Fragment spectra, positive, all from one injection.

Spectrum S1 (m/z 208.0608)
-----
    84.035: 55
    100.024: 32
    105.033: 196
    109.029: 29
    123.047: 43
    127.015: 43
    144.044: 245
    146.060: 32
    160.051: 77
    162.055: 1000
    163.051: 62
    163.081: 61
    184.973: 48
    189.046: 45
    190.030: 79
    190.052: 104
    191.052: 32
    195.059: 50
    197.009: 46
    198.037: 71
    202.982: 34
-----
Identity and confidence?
Composition C10H10NO4+; not identified further. A better scan would help confirm this. tR 0.7 min.
Fragment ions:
  105.033 C7H5O+
  144.044 C9H6NO+ loss of CH2O2 + H2O
  162.055 C9H8NO2+ loss of CH2O2

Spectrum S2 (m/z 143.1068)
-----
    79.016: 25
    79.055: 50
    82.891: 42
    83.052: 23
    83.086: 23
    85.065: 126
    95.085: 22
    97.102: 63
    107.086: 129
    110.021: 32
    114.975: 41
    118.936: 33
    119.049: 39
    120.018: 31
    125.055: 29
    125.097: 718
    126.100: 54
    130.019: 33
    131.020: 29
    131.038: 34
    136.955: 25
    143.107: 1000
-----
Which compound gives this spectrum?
Composition C8H15O2+; not identified further. A better scan would help confirm this. tR 0.9 min.

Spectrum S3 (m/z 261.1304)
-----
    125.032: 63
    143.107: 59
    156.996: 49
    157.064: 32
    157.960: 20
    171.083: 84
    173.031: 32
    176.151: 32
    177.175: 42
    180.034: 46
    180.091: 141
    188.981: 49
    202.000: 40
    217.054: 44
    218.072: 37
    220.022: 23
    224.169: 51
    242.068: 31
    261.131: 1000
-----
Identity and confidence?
Tentative composition C10H22NaO6+. Another ion of the same compound would help confirm this. tR 0.9 min.

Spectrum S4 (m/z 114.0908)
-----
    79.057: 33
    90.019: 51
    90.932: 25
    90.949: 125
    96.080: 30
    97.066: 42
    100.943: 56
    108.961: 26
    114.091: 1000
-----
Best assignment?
Composition C6H12NO+; not identified further. A better scan would help confirm this. tR 1.0 min.

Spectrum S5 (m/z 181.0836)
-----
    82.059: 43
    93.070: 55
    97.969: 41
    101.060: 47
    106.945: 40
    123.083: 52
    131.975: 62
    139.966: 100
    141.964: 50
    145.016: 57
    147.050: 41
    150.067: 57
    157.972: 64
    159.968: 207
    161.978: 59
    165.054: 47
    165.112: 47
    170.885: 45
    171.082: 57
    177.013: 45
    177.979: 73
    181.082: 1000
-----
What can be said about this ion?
Reads as inorganic or metal-containing ion. A better scan would help confirm this. tR 1.1 min.

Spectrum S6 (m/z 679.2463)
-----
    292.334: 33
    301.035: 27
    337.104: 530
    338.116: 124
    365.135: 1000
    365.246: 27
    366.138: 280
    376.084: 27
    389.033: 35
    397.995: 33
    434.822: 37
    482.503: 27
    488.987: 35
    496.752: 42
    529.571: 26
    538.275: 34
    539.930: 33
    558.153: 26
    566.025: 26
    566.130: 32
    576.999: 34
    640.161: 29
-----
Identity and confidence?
Tentative composition C35H35N8O5S+. A better scan would help confirm this. tR 1.3 min.
Candidates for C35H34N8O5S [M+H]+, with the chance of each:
  [C-]#[N+]C(=Cc1cc2c(s1)-c1ccc(N(C)CCOC(=O)NCc3ccc(COc4nc(N)nc5nc[nH]c45)cc3)cc1C2(C)C)C(=O)OC (0.20)
  COC(=O)C(C#N)=Cc1cc2c(s1)-c1ccc(N(C)CCOC(=O)NCc3ccc(COc4nc(N)nc5nc[nH]c45)cc3)cc1C2(C)C (0.09)
  something else (0.71)

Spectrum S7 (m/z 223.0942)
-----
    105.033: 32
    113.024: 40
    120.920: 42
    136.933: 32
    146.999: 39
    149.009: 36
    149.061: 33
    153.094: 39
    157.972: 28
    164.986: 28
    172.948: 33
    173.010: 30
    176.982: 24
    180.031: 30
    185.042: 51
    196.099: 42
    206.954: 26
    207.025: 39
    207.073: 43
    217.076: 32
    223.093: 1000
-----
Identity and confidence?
Tentative composition C10H16NaO4+. A better scan would help confirm this. tR 1.5 min.

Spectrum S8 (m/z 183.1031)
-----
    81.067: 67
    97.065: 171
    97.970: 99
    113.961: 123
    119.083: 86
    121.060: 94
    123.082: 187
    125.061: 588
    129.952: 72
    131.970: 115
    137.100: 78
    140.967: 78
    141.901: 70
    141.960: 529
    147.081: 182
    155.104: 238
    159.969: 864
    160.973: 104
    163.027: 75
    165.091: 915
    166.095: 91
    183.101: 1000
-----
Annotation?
Likely formula C10H14O3 ([M+H]+, ion C10H15O3+). tR 1.5 min.

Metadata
Species: Homo sapiens
Acquired on: maXis
Material: feces
Dataset: Danone fermentation study
Repository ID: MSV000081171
